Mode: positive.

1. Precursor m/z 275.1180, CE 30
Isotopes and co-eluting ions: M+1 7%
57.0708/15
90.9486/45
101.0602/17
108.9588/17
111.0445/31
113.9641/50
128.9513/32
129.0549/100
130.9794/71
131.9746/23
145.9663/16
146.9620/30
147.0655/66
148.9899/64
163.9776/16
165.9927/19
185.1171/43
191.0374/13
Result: Likely iron adduct ion: FeC11H25NO3+. Observed at 3030 s.

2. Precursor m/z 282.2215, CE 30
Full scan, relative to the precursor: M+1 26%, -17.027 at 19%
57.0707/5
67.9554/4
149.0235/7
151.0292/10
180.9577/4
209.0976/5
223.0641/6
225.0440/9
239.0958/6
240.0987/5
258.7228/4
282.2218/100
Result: Reads as siloxane background ion. A better scan would help confirm this. Observed at 3015 s.

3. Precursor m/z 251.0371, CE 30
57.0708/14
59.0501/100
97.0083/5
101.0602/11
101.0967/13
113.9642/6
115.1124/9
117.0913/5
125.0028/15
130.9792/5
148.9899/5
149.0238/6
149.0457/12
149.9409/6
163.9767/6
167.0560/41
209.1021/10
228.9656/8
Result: No confident match or formula. The spectrum may be mixed. Observed at 3000 s.

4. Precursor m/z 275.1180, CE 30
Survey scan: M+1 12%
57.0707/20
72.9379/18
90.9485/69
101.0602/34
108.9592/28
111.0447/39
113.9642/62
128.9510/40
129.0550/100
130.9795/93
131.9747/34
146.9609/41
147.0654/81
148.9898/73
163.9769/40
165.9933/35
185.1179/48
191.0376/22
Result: Likely iron adduct ion: FeC11H25NO3+. Observed at 2996 s.

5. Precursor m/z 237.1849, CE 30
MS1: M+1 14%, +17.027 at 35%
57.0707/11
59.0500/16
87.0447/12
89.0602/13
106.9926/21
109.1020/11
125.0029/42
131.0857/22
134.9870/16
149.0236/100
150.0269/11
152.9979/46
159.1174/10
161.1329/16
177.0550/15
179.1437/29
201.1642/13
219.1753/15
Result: Likely formula C15H24O2 ([M+H]+, ion C15H25O2+). Some main peaks are unassigned, so the spectrum may be mixed. Observed at 3006 s.

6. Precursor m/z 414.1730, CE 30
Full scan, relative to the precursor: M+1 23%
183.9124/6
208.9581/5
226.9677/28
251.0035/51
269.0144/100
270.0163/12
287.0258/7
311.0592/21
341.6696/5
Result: Likely iron adduct ion: FeC16H38O6S+. Observed at 3032 s.

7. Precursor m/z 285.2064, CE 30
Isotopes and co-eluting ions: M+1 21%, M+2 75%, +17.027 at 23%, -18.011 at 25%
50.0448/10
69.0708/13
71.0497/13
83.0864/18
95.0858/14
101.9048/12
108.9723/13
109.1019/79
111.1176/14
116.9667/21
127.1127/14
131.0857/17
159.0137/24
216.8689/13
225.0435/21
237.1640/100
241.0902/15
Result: Unassigned. Observed at 3027 s.

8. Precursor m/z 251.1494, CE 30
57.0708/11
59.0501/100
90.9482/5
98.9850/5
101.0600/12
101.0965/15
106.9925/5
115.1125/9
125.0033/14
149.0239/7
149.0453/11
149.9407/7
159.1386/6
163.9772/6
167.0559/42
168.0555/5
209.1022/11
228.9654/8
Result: Not annotated. The spectrum may be mixed. Observed at 3037 s.

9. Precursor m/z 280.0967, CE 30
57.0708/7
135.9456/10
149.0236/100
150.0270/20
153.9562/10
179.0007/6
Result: Tentative formulas, best first: C17H14NO3+ (34% of fragment height). Top candidate: [M+H]+ of C17H13NO3. The spectrum may be mixed. Observed at 2997 s.

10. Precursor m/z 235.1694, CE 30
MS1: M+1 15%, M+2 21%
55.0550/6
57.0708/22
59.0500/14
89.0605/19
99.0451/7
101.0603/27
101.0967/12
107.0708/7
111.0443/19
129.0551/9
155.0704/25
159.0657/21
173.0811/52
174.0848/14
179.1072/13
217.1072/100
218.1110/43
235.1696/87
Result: Ion formula probably C15H23O2+. This spectrum alone may not be enough to confirm it. Some main peaks are unassigned, so the spectrum may be mixed. Observed at 3051 s.

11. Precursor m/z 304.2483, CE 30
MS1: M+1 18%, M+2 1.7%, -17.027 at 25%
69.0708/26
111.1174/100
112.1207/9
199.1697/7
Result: Likely 2,2,4-Trimethyl-1,3-pentadienol diisobutyrate, CC(C)C(=O)OCC(C)(C)C(OC(=O)C(C)C)C(C)C (C16H30O4, [M+NH4]+). Likely class: Carboxylic acids and derivatives. Observed at 2991 s.
Peak assignments: 199.1697 C12H23O2+ (loss of C4H11NO2) | 111.1174 C8H15+ (loss of C8H19NO4) | 69.0708 C5H9+
Candidates for C16H30O4 [M+NH4]+, with the chance of each: 0.87 2,2,4-Trimethyl-1,3-pentadienol diisobutyrate, CC(C)C(=O)OCC(C)(C)C(OC(=O)C(C)C)C(C)C | 0.04 (3-butanoyloxy-2,2,4-trimethylpentyl) butanoate, CCCC(=O)OCC(C)(C)C(OC(=O)CCC)C(C)C | 0.09 something else

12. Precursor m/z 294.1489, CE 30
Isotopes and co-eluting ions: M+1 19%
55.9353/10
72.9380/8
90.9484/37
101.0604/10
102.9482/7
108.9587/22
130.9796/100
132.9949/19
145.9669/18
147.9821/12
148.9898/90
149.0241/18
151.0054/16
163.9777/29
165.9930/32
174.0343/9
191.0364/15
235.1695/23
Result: Likely iron adduct ion: FeC12H30O4+. Observed at 3027 s.

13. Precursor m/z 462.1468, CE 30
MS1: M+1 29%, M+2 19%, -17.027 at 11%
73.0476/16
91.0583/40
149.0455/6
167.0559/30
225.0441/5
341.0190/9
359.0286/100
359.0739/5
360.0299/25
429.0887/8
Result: Reads as siloxane background ion. Observed at 3046 s.

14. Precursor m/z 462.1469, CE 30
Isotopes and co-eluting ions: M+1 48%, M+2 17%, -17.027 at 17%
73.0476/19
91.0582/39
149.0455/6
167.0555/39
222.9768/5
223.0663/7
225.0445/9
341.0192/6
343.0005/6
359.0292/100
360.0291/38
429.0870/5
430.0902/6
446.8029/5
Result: Reads as siloxane background ion. Observed at 3012 s.

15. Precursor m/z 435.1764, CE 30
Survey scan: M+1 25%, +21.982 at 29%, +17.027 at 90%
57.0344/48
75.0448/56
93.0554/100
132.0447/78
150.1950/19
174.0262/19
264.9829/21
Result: Ion formula probably C21H27N2O8+. Observed at 2985 s.
Peak assignments: 132.0447 C8H6NO+ | 93.0554 C3H9O3+ | 75.0448 C3H7O2+ | 57.0344 C3H5O+
Candidates for C21H26N2O8 [M+H]+, with the chance of each: 0.18 O=C(Nc1ccc(Cc2ccc(NC(=O)OCC(O)CO)cc2)cc1)OCC(O)CO (in silico) | 0.82 something else

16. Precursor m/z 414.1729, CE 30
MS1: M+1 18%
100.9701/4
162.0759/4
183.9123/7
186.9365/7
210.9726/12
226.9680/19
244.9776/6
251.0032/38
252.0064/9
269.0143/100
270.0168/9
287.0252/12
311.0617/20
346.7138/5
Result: Likely iron adduct ion: FeC16H38O6S+. Observed at 2981 s.

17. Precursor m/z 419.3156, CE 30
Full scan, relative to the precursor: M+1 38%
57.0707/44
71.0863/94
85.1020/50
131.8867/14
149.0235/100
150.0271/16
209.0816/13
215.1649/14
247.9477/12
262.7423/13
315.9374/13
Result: Likely formula C26H42O4 ([M+H]+, ion C26H43O4+). Likely class: Benzene and substituted derivatives. Observed at 3003 s.
Peak assignments: 215.1649 C12H23O3+ | 209.0816 C11H13O4+ | 149.0235 C8H5O3+ | 85.1020 C6H13+ | 71.0863 C5H11+ | 57.0707 C4H9+
Candidates for C26H42O4 [M+H]+, with the chance of each: 0.30 Diisononyl phthalate, CC(C)CCCCCCOC(=O)c1ccccc1C(=O)OCCCCCCC(C)C | 0.05 Bis(3,5,5-trimethylhexyl) phthalate, CC(CCOC(=O)c1ccccc1C(=O)OCCC(C)CC(C)(C)C)CC(C)(C)C | 0.03 bis(2,4-dimethylheptyl) benzene-1,2-dicarboxylate, CCCC(C)CC(C)COC(=O)c1ccccc1C(=O)OCC(C)CC(C)CCC | 0.62 something else

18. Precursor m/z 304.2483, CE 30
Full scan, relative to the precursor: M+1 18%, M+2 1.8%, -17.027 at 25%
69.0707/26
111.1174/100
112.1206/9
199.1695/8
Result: Likely 2,2,4-Trimethyl-1,3-pentadienol diisobutyrate, CC(C)C(=O)OCC(C)(C)C(OC(=O)C(C)C)C(C)C (C16H30O4, [M+NH4]+). Likely class: Carboxylic acids and derivatives. Observed at 3024 s.
Peak assignments: 199.1695 C12H23O2+ (loss of C4H11NO2) | 111.1174 C8H15+ (loss of C8H19NO4) | 69.0707 C5H9+
Candidates for C16H30O4 [M+NH4]+, with the chance of each: 0.87 2,2,4-Trimethyl-1,3-pentadienol diisobutyrate, CC(C)C(=O)OCC(C)(C)C(OC(=O)C(C)C)C(C)C | 0.04 (3-butanoyloxy-2,2,4-trimethylpentyl) butanoate, CCCC(=O)OCC(C)(C)C(OC(=O)CCC)C(C)C | 0.09 something else

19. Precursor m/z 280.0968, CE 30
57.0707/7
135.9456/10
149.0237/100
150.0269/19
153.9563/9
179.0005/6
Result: Tentative formulas, best first: C17H14NO3+ (37% of fragment height). Top candidate: [M+H]+ of C17H13NO3. The spectrum may be mixed. Observed at 3049 s.

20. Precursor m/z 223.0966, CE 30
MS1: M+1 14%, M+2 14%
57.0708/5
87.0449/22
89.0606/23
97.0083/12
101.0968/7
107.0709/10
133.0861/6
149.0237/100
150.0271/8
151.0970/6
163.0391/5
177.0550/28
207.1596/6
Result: Likely Diethyl phthalate, CCOC(=O)c1ccccc1C(=O)OCC (C12H14O4, [M+H]+). Likely class: Benzene and substituted derivatives. Observed at 2998 s.
Peak assignments: 177.0550 C10H9O3+ (loss of C2H6O) | 163.0391 C9H7O3+ (loss of C3H8O) | 149.0237 C8H5O3+ (loss of C4H10O) | 107.0709 C4H11O3+ (loss of C8H4O) | 89.0606 C4H9O2+ (loss of C8H6O2) | 87.0449 C4H7O2+ (loss of C8H8O2) | 57.0708 C4H9+ (loss of C8H6O4)
Candidates for C12H14O4 [M+H]+, with the chance of each: 0.85 Diethyl phthalate, CCOC(=O)c1ccccc1C(=O)OCC | 0.15 something else

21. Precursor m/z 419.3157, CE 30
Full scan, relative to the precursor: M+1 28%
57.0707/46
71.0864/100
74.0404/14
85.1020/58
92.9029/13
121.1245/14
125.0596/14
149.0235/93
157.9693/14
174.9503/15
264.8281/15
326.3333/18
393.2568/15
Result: Likely formula C26H42O4 ([M+H]+, ion C26H43O4+). Likely class: Benzene and substituted derivatives. Observed at 3037 s.
Peak assignments: 149.0235 C8H5O3+ | 125.0596 C7H9O2+ | 85.1020 C6H13+ | 71.0864 C5H11+ | 57.0707 C4H9+
Candidates for C26H42O4 [M+H]+, with the chance of each: 0.30 Diisononyl phthalate, CC(C)CCCCCCOC(=O)c1ccccc1C(=O)OCCCCCCC(C)C | 0.05 Bis(3,5,5-trimethylhexyl) phthalate, CC(CCOC(=O)c1ccccc1C(=O)OCCC(C)CC(C)(C)C)CC(C)(C)C | 0.03 bis(2,4-dimethylheptyl) benzene-1,2-dicarboxylate, CCCC(C)CC(C)COC(=O)c1ccccc1C(=O)OCC(C)CC(C)CCC | 0.62 something else

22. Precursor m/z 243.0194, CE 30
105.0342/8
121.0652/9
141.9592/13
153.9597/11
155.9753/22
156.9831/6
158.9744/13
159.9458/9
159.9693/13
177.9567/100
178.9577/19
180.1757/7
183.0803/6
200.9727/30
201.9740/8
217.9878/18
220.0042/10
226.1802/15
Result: Reads as inorganic or metal-containing ion. Observed at 3034 s.

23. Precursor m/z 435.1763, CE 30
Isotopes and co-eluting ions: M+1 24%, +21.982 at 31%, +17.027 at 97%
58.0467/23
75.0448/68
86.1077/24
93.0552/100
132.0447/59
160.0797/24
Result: Ion formula probably C21H27N2O8+. Another ion of the same compound would help confirm this. Observed at 3024 s.
Peak assignments: 132.0447 C8H6NO+ | 93.0552 C3H9O3+ | 75.0448 C3H7O2+

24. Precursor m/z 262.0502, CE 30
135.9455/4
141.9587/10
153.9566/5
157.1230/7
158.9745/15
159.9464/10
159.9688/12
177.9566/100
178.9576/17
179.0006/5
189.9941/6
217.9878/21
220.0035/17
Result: Likely iron adduct ion: FeC9H18O5+. Observed at 3016 s.

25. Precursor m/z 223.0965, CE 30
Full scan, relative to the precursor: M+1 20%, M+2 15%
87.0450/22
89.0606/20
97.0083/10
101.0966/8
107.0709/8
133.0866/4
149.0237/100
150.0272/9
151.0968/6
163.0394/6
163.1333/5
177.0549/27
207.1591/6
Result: Likely Diethyl phthalate, CCOC(=O)c1ccccc1C(=O)OCC (C12H14O4, [M+H]+). Likely class: Benzene and substituted derivatives. Observed at 3032 s.
Peak assignments: 177.0549 C10H9O3+ (loss of C2H6O) | 163.0394 C9H7O3+ (loss of C3H8O) | 149.0237 C8H5O3+ (loss of C4H10O) | 107.0709 C4H11O3+ (loss of C8H4O) | 89.0606 C4H9O2+ (loss of C8H6O2) | 87.0450 C4H7O2+ (loss of C8H8O2)
Candidates for C12H14O4 [M+H]+, with the chance of each: 0.85 Diethyl phthalate, CCOC(=O)c1ccccc1C(=O)OCC | 0.15 something else

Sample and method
Study organism: Reticulitermes speratus
Instrument: Q Exactive
This injection: isolate: KF_MT552; organism: Reticulitermes speratus; tissue: King food
